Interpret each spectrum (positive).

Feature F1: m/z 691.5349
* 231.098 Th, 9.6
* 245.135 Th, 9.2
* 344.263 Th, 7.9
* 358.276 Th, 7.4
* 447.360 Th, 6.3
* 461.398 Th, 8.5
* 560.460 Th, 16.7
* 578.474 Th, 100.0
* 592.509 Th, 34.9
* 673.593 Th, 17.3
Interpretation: Reads as inorganic or metal-containing ion. A better scan would help confirm this. (p = 0.76). Retention 759 s.

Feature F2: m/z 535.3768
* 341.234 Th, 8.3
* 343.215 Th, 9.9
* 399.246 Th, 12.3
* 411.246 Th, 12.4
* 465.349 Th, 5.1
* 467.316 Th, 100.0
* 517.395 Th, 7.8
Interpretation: Tentative composition C35H51O4+. Class: Prenol lipids. A better scan would help confirm this. (p = 0.75). Retention 713 s.
Assigned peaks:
  467.316: C30H43O4+ loss of C5H8

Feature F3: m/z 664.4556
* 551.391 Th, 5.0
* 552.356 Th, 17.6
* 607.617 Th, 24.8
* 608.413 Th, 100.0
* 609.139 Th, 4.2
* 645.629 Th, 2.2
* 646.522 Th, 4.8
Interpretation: Tentative composition C42H64O4P+. What was isolated is the M+1 isotope of that ion. (p = 0.72). Retention 714 s.

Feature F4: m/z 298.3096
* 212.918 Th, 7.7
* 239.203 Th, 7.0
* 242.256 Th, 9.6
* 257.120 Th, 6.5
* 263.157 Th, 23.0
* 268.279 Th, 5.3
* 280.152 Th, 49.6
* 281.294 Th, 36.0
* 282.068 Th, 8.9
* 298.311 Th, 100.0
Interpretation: Tentative composition C19H40NO+. Much of the strong signal is not assigned to this ion. Retention 756 s.

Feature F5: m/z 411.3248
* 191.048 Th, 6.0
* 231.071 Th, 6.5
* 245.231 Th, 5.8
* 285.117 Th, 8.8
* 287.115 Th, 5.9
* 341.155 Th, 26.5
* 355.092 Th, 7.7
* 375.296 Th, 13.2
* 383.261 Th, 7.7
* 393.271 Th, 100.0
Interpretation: Composition C28H43O2+; not identified further. Another ion of the same compound would help confirm this. Much of the strong signal is not assigned to this ion. Retention 727 s.

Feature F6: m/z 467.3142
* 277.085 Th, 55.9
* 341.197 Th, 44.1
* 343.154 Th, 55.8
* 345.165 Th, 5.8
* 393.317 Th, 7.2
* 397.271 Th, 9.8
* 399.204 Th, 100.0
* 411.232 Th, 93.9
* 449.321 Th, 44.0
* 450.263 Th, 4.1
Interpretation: Tentative composition C30H43O4+. A better scan would help confirm this. Much of the strong signal is not assigned to this ion. Retention 734 s.

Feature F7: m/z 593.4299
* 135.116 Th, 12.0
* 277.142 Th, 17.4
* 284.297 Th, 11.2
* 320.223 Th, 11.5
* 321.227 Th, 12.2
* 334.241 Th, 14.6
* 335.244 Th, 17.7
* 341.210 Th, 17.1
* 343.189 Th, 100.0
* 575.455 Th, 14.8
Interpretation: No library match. No formula scored well. By mass alone: 135.116 C10H15+. Retention 714 s.

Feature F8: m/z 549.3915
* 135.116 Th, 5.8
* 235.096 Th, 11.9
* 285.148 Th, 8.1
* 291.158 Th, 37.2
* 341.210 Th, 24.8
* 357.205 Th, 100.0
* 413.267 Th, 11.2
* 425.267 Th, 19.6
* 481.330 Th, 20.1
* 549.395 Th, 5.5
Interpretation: Tentative composition C36H53O4+. Class: Prenol lipids. (p = 0.79). Retention 734 s.
Assigned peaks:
  135.116: C10H15+
  235.096: C13H15O4+
  285.148: C18H21O3+
  291.158: C17H23O4+
  341.210: C22H29O3+
  357.205: C22H29O4+
  413.267: C26H37O4+
  425.267: C27H37O4+
  481.330: C31H45O4+ loss of C5H8
  549.395: C36H53O4+ precursor

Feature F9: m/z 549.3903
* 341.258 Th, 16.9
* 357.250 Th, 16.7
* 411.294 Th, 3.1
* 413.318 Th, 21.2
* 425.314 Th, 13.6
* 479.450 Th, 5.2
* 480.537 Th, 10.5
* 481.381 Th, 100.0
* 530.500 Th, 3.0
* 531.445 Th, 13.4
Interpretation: Tentative composition C36H53O4+. A better scan would help confirm this. Retention 710 s.

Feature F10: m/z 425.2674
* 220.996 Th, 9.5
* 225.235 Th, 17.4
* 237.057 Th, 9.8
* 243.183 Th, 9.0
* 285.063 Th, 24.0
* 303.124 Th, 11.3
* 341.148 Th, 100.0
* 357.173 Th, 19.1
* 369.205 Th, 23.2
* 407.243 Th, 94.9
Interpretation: Tentative composition C27H37O4+. A better scan would help confirm this. Much of the strong signal is not assigned to this ion. Retention 767 s.

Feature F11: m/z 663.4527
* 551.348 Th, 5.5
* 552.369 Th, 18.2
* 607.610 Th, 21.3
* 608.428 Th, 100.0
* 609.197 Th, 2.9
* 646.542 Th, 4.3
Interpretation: Composition C42H64O4P+; not identified further. A better scan would help confirm this. Retention 723 s.

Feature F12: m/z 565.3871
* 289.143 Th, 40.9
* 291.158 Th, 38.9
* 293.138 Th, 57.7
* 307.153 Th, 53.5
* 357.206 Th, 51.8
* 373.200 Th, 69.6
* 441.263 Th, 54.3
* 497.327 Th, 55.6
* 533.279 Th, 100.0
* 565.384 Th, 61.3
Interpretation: Likely formula C36H52O5 ([M+H]+, ion C36H53O5+). Class: Prenol lipids. (p = 0.77). Retention 746 s.
Assigned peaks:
  289.143: C17H21O4+
  291.158: C17H23O4+
  293.138: C16H21O5+
  307.153: C17H23O5+
  357.206: C22H29O4+
  373.200: C22H29O5+
  441.263: C27H37O5+
  497.327: C31H45O5+ loss of C5H8
  565.384: C36H53O5+ precursor
Candidates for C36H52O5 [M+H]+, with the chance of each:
  0.10 CCC(C)C(=O)C12C(=O)C3=C(OC(C)(C)C4OC34)C(CC=C(C)C)(CC(CC=C(C)C)C1(C)CCC=C(C)C)C2=O (in silico)
  0.04 CCC(C)C(=O)C12C(=O)C3(CC=C(C)CCC=C(C)C)CC(C(C4OC4(C)C)C(CC=C(C)C)(C3=O)C1=O)C2(C)C
  0.86 none of these

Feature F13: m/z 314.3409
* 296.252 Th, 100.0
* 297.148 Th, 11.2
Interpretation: Tentative composition C20H44NO+. Much of the strong signal is not assigned to this ion. Retention 754 s.

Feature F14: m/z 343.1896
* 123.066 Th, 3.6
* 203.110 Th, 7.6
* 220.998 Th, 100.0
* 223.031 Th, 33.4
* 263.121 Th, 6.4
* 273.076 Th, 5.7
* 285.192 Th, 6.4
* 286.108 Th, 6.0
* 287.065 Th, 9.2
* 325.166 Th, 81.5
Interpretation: Composition C21H27O4+; not identified further. A better scan would help confirm this. Much of the strong signal is not assigned to this ion. Retention 719 s.

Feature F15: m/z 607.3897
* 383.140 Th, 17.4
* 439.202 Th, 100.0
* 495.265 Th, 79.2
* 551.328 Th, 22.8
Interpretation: Likely formula C38H55O4P ([M+H]+, ion C38H56O4P+). Class: Organic phosphoric acids and derivatives. (p = 0.88). Retention 718 s.
Assigned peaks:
  383.140: C22H24O4P+
  439.202: C26H32O4P+
  495.265: C30H40O4P+
  551.328: C34H48O4P+ loss of C4H8
Candidates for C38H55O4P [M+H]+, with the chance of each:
  0.16 CC(C)(C)c1ccc(OP(=O)(Oc2ccc(C(C)(C)C)cc2C(C)(C)C)Oc2ccc(C(C)(C)C)cc2C(C)(C)C)cc1 (in silico)
  0.04 (2-tert-butylphenyl) bis(2,4-ditert-butylphenyl) phosphate, CC(C)(C)c1ccc(OP(=O)(Oc2ccccc2C(C)(C)C)Oc2ccc(C(C)(C)C)cc2C(C)(C)C)c(C(C)(C)C)c1
  0.80 none of these

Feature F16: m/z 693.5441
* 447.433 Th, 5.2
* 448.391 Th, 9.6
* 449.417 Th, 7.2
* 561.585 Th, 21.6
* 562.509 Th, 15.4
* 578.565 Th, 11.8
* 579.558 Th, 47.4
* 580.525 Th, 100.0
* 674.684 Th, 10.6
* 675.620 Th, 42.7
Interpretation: Reads as inorganic or metal-containing ion. (p = 0.65). Retention 729 s.

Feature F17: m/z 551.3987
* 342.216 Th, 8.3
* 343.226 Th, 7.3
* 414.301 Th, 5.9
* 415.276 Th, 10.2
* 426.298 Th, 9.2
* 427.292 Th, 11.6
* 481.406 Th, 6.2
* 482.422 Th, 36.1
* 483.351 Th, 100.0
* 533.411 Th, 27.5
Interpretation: Tentative composition C36H53O4+. What was isolated is the M+2 isotope of that ion. Retention 770 s.

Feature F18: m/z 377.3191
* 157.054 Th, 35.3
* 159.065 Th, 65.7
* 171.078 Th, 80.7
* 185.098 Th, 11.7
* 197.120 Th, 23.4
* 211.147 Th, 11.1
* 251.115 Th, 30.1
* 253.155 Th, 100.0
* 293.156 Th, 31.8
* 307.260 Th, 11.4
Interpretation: Tentative composition C28H41+. A better scan would help confirm this. Much of the strong signal is not assigned to this ion. Retention 730 s.

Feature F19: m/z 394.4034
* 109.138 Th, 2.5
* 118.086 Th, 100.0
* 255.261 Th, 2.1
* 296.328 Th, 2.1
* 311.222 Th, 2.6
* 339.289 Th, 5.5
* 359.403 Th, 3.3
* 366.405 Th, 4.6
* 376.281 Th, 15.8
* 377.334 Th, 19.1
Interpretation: Tentative composition C26H52NO+. A better scan would help confirm this. Much of the strong signal is not assigned to this ion. Retention 748 s.

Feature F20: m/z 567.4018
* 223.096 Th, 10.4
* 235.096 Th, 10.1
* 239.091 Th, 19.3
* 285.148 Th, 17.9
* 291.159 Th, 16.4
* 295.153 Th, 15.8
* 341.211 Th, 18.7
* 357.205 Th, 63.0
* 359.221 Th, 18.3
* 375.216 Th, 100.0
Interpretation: Likely formula C36H54O5 ([M+H]+, ion C36H55O5+). Class: Prenol lipids. (p = 0.90). Retention 746 s.
Assigned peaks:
  223.096: C12H15O4+
  235.096: C13H15O4+
  239.091: C12H15O5+
  285.148: C18H21O3+
  291.159: C17H23O4+
  295.153: C16H23O5+
  341.211: C22H29O3+
  357.205: C22H29O4+
  359.221: C22H31O4+
  375.216: C22H31O5+
Candidates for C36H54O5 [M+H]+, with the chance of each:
  0.06 CCC(C)C(=O)C12C(=O)C3(CC=C(C)CCC=C(C)C)CC(CC(C(C)(C)O)C(CC=C(C)C)(C3=O)C1=O)C2(C)C
  0.04 CCC(C)C(=O)C1C(=O)C2(CC=C(C)C)OC(=O)C(CC=C(C)CCC=C(C)C)(CC(CC=C(C)C)C1(C)C)C2=O
  0.90 none of these

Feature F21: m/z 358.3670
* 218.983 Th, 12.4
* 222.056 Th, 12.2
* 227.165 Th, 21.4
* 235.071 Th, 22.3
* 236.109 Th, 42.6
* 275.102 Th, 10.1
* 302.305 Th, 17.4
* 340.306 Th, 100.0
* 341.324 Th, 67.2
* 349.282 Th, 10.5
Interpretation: Tentative composition C22H48NO2+. Retention 746 s.

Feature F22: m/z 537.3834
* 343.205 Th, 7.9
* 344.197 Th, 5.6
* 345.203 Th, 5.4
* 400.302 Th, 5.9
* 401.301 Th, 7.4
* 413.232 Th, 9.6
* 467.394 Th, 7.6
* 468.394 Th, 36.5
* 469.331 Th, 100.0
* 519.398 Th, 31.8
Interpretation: Tentative composition C35H51O4+. What was isolated is the M+2 isotope of that ion. (p = 0.65). Retention 735 s.

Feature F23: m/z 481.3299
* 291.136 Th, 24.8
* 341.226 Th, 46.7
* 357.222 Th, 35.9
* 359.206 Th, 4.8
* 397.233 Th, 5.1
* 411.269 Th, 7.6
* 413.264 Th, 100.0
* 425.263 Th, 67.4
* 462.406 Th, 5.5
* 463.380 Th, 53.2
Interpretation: Tentative composition C31H45O4+. A better scan would help confirm this. Much of the strong signal is not assigned to this ion. Retention 744 s.

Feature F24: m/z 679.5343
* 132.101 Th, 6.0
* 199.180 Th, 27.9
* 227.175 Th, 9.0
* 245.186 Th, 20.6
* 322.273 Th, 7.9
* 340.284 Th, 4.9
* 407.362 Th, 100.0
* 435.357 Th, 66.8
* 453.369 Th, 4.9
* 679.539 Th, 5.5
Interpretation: Tentative composition C38H71N4O6+. (p = 0.58). Retention 771 s.
Assigned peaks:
  132.101: C6H14NO2+
  199.180: C11H23N2O+
  227.175: C12H23N2O2+
  245.186: C12H25N2O3+
  322.273: C20H36NO2+
  340.284: C20H38NO3+
  407.362: C25H47N2O2+
  435.357: C26H47N2O3+
  453.369: C26H49N2O4+
  679.539: C38H71N4O6+ precursor

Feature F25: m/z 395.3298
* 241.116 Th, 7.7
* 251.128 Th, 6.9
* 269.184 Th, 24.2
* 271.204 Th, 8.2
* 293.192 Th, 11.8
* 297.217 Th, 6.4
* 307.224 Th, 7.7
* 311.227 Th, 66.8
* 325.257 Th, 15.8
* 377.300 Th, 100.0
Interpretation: Composition C28H43O+; not identified further. A better scan would help confirm this. Much of the strong signal is not assigned to this ion. Retention 723 s.

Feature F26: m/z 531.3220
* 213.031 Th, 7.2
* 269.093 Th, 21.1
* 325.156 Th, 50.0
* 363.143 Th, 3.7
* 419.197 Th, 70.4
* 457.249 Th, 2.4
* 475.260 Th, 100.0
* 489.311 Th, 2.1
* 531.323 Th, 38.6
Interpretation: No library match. Formula candidates: C31H48O5P+, score 0.88. Under C31H48O5P+: fragments: 475.260 C27H40O5P+, 419.197 C23H32O5P+, 325.156 C17H26O4P+, 269.093 C13H18O4P+, 213.031 C9H10O4P+. Precursor loses C4H8 to 475.260. Retention 736 s.

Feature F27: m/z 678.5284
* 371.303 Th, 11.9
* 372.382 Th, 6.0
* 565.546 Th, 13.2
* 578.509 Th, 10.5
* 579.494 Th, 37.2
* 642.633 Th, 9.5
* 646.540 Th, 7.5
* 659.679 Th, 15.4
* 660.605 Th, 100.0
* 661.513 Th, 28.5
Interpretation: Reads as inorganic or metal-containing ion. (p = 0.65). Retention 736 s.

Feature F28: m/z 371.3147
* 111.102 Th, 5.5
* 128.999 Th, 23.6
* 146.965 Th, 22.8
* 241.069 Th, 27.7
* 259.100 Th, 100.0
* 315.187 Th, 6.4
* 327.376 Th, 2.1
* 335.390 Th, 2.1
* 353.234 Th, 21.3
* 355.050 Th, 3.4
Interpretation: Composition C22H43O4+; not identified further. A better scan would help confirm this. Much of the strong signal is not assigned to this ion. Retention 740 s.

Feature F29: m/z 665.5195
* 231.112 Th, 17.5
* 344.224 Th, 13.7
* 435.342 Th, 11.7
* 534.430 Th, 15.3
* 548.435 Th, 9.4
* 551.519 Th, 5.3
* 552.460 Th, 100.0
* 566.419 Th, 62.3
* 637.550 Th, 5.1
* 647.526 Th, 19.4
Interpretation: Likely formula C37H68N4O6 ([M+H]+, ion C37H69N4O6+). A better scan would help confirm this. (p = 0.80). Retention 744 s.
Assigned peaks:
  231.112: C13H15N2O2+
  344.224: C24H28N2+•
  435.342: C22H47N2O6+
  534.430: C36H56NO2+
  552.460: C33H62NO5+

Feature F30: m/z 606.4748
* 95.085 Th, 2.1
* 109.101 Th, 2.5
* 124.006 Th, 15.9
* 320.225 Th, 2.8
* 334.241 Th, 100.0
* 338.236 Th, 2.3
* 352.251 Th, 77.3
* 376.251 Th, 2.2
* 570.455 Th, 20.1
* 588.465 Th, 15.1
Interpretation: Likely formula C33H67NO6S ([M+H]+, ion C33H68NO6S+). Class: Fatty Acyls. (p = 0.86). Retention 750 s.
Assigned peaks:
  124.006: C2H6NO3S+
  334.241: C17H36NO3S+
  352.251: C17H38NO4S+
  570.455: C33H64NO4S+ loss of 2 H2O
  588.465: C33H66NO5S+ loss of H2O
Candidates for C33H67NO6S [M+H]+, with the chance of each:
  0.07 CC(C)CCCCCCCCCCCC(O)C(=O)NC(CS(=O)(=O)O)C(O)CCCCCCCCCCCC(C)C (in silico)
  0.04 CCCCCCCCCCCCCCC(O)C(=O)NC(CS(=O)(=O)O)C(O)CCCCCCCCCCCCCC
  0.89 none of these

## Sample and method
Source given for the study: soil microbial community
Instrument: LTQ Orbitrap Velos Pro
Material: arid grassland soil
Time: 10 min after wet-up
Treatment: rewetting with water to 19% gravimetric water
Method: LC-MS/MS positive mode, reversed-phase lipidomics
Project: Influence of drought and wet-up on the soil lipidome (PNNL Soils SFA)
Tags: soil lipidomics, drought, wet-up
Repository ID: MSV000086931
